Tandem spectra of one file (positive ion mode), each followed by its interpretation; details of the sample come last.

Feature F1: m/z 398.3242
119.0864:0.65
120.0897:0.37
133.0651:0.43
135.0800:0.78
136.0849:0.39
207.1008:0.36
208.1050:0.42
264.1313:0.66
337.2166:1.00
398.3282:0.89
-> Best ion formula, uncertain: C23H44NO4+. Eluted at 1.1 min.

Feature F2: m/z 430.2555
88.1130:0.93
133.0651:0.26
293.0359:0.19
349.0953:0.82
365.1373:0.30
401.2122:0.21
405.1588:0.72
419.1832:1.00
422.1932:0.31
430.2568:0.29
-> Low-mass fragments fit 88.1130 C5H14N+. Formula: undetermined. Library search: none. Eluted at 1.0 min.

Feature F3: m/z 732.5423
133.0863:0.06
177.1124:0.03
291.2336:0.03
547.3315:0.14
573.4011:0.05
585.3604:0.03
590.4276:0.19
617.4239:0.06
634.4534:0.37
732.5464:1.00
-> Best ion formula, uncertain: C36H78NO13+. This scan alone may not settle the call. Estimated probability 0.74. Eluted at 1.3 min.
Annotated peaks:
  133.0863 C6H13O3+
  177.1124 C8H17O4+
  291.2336 C19H31O2+
  547.3315 C24H51O13+
  634.4534 C33H64NO10+ (C3H14O3 lost)
  732.5464 precursor

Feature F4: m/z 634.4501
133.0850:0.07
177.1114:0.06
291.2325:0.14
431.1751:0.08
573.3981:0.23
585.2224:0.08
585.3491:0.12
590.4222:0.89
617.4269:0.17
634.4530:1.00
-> Best ion formula, uncertain: C33H64NO10+. This scan alone may not settle the call. Eluted at 1.3 min.

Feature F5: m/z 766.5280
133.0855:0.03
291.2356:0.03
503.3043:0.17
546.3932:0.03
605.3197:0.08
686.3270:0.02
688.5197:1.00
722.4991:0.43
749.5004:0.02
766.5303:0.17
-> Best ion formula, uncertain: C39H76NO13+. This scan alone may not settle the call. Eluted at 1.4 min.

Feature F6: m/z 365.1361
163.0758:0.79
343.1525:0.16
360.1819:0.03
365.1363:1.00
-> Likely Di(propylene glycol) dibenzoate, CC(COCC(C)OC(=O)c1ccccc1)OC(=O)c1ccccc1 (C20H22O5, [M+Na]+). Another ion of the same compound would help confirm this. Estimated probability 0.73. Eluted at 0.9 min.
Annotated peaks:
  163.0758 C10H11O2+ (*CC(C)OC(=O)c1ccccc1)
  365.1363 precursor

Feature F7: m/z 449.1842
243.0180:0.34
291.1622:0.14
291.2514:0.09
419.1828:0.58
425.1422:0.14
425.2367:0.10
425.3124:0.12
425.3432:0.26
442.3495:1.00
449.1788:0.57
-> Formula: undetermined. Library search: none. Eluted at 1.2 min.

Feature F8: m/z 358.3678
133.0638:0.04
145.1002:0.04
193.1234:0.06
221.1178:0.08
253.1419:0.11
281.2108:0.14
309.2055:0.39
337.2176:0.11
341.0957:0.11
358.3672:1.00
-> Formula: undetermined. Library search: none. Eluted at 1.4 min.

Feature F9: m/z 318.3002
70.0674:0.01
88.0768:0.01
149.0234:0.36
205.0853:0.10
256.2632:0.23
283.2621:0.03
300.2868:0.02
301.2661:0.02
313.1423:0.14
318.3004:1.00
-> The ion is C18H40NO3+. Eluted at 1.0 min.

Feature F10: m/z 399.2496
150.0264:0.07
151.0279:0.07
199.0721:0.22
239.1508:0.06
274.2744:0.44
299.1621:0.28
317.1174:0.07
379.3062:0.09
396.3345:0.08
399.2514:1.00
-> The ion is C18H40O7P+. Eluted at 1.2 min.

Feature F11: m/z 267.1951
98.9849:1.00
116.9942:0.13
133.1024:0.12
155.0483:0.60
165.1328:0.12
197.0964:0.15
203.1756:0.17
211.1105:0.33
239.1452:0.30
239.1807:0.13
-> Best ion formula, uncertain: C16H27O3+. The call may need more than this one scan. Much of the strong signal is not assigned to this ion. Eluted at 1.0 min.

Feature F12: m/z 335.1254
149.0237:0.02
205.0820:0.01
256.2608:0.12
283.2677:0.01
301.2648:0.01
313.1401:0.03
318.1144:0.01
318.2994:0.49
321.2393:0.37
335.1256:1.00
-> The ion is C19H20NaO4+. Another ion of the same compound would help confirm this. Eluted at 1.0 min.

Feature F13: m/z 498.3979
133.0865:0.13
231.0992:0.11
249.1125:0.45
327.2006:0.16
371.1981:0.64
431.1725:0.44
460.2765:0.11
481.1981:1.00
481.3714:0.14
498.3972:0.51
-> Best ion formula, uncertain: C25H56NO8+. The call may need more than this one scan. Much of the strong signal is not assigned to this ion. Eluted at 1.3 min.

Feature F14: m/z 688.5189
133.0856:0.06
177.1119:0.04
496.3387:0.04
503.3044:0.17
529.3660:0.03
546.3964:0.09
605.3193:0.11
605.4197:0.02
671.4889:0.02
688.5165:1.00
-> Best ion formula, uncertain: C34H74NO12+. Eluted at 1.4 min.

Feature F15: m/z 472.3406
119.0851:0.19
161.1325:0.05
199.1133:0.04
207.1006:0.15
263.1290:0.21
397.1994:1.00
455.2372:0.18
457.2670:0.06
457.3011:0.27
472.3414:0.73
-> The ion is C22H51NO7P+. Possibly formed in the source. Much of the strong signal is not assigned to this ion. Eluted at 1.2 min.

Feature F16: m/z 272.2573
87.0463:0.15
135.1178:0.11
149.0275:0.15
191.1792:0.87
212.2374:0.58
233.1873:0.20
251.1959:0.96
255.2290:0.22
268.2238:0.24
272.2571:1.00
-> Best ion formula, uncertain: C16H34NO2+. This scan alone may not settle the call. Eluted at 1.2 min.

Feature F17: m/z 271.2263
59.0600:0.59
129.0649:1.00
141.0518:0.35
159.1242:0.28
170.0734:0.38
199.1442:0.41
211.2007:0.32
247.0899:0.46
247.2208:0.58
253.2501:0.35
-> Low-mass fragments fit 59.0600 C2H7N2+. Formula: undetermined. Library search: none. Eluted at 1.3 min.

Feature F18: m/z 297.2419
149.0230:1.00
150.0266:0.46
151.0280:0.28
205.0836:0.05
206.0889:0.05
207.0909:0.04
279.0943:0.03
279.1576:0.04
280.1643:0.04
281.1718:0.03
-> Best ion formula, uncertain: C18H33O3+. This scan alone may not settle the call. Eluted at 1.4 min.

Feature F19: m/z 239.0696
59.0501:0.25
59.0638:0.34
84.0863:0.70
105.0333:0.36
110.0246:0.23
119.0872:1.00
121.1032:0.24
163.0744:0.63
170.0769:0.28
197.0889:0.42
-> Low-mass fragments fit 59.0501 C3H7O+. Formula: undetermined. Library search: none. Eluted at 1.0 min.

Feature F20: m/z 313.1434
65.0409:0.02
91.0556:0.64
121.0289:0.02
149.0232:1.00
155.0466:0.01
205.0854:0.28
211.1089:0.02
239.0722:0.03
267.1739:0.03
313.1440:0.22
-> Likely Benzyl butyl phthalate, CCCCOC(=O)c1ccccc1C(=O)OCc1ccccc1 or a close isomer (C19H20O4, [M+H]+). Class: Benzene and substituted derivatives. Estimated probability 0.81. Eluted at 1.0 min.
Annotated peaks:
  91.0556 C7H7+
  149.0232 C8H5O3+
  205.0854 C12H13O3+
  313.1440 precursor
Ranked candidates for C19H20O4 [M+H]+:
  Benzyl butyl phthalate, CCCCOC(=O)c1ccccc1C(=O)OCc1ccccc1: 0.45
  not listed: 0.55

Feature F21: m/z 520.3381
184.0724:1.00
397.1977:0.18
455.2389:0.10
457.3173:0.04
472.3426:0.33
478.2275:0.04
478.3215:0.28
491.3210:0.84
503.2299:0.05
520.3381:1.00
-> Ion C26H51NO7P+, likely [M+H]+ of C26H50NO7P; structure open. Eluted at 1.2 min.

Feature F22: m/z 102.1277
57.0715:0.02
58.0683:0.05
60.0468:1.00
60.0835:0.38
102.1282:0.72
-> Best ion formula, uncertain: C6H16N+. Much of the strong signal is not assigned to this ion. Eluted at 1.3 min.

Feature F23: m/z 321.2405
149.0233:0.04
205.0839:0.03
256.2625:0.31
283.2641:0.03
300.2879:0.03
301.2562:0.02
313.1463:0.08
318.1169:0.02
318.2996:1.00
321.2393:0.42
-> Best ion formula, uncertain: C18H34NaO3+. Another ion of the same compound would help confirm this. Much of the strong signal is not assigned to this ion. Eluted at 1.0 min.

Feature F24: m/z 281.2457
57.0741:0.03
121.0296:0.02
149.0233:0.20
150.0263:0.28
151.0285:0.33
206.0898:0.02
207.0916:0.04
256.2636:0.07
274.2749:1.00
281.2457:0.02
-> Best ion formula, uncertain: C18H33O2+. The call may need more than this one scan. Much of the strong signal is not assigned to this ion. Eluted at 1.1 min.

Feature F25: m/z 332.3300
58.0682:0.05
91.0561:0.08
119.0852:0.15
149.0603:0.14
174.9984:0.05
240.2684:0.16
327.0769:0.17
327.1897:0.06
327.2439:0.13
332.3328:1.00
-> Best ion formula, uncertain: C23H42N+. Eluted at 1.3 min.

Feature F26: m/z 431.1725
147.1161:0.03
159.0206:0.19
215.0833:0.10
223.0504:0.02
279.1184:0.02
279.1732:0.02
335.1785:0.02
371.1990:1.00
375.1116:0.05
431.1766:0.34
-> Formula candidates: C21H27N4O4S+ (score 0.09, explains 100%). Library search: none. Eluted at 1.3 min.

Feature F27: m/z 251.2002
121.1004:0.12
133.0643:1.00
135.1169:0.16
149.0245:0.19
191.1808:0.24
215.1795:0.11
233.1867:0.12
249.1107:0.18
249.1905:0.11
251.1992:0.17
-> Ion C16H27O2+, likely [M+H]+ of C16H26O2; structure open. Estimated probability 0.71. Eluted at 1.2 min.
Annotated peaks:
  121.1004 C9H13+
  133.0643 C9H9O+
  135.1169 C10H15+
  191.1808 C14H23+ (C2H4O2 lost)
  215.1795 C16H23+ (2 H2O lost)
  251.1992 precursor
Ranked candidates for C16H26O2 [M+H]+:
  Sclareolide, CC1(C)CCCC2(C)C1CCC1(C)OC(=O)CC12: 0.20
  CC1CCC2C(C)(C)CCCC23OC(=O)CC13C: 0.06
  CC1CCC2C(C)(C)CCCC23CC(=O)OC13C: 0.06
  not listed: 0.68

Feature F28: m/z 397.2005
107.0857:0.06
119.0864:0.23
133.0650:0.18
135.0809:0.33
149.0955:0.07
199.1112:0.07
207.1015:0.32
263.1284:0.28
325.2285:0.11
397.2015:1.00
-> Best ion formula, uncertain: C24H29O5+. Estimated probability 0.58. Eluted at 1.2 min.
Annotated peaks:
  107.0857 C8H11+
  119.0864 C9H11+
  133.0650 C9H9O+
  135.0809 C9H11O+
  149.0955 C10H13O+
  199.1112 C14H15O+
  207.1015 C12H15O3+
  263.1284 C15H19O4+
  397.2015 precursor
Ranked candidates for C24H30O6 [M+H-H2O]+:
  Dimethyldibenzylidene sorbitol, Cc1ccc(C2OC3COC(c4ccc(C)c(C)c4)OC3C(C(O)CO)O2)cc1C: 0.10
  Cc1cc(C)cc(C2OC3COC(c4cc(C)cc(C)c4)OC3C(C(O)CO)O2)c1: 0.03
  not listed: 0.87

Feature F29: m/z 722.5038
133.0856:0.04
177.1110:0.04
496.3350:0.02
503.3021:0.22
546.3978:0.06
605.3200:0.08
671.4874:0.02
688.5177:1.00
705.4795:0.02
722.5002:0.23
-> Best ion formula, uncertain: C37H72NO12+. This scan alone may not settle the call. Much of the strong signal is not assigned to this ion. Eluted at 1.4 min.

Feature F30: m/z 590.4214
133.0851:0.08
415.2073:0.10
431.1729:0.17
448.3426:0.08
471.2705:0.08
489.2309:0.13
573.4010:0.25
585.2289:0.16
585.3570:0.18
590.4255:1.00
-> Best ion formula, uncertain: C31H60NO9+. This scan alone may not settle the call. Eluted at 1.3 min.

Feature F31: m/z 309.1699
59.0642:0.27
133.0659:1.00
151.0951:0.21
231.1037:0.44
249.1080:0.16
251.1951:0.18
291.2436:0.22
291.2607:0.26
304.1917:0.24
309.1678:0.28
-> Formula candidates: C17H25O5+ (score 0.14, explains 35%). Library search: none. Eluted at 1.2 min.

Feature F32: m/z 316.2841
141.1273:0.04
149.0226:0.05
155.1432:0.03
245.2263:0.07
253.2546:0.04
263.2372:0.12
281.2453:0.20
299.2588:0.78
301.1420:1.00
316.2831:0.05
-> Ion C18H38NO3+, likely [M+NH4]+ of C18H34O3; structure open. Eluted at 1.1 min.

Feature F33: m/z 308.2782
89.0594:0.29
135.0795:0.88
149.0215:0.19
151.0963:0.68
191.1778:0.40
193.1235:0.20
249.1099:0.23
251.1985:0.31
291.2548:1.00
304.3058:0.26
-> Losses from the precursor: NH3 to 291.2548. Low-mass fragments fit 89.0594 C4H9O2+. Commonly read as 89.0594 (polyethylene glycol unit), though other structures fit. Formula: undetermined. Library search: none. Eluted at 1.2 min.

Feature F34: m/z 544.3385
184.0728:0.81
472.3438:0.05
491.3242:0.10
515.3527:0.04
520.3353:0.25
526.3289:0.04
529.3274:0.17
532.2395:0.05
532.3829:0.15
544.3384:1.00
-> Ion C28H51NO7P+, likely [M+H]+ of C28H50NO7P; structure open. Class: Glycerophospholipids. Estimated probability 0.89. Eluted at 1.2 min.
Annotated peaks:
  184.0728 C5H15NO4P+
  526.3289 C28H49NO6P+ (H2O lost)
  544.3384 precursor

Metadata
Sample origin: Mus musculus
Sample: method: QTOF positive mode; material: retinal tissue; genotype: ABCA1/ABCG1 double knockout, RPE specific (Tyrosinase Cre); time: 1 year old; sex: male
Dataset: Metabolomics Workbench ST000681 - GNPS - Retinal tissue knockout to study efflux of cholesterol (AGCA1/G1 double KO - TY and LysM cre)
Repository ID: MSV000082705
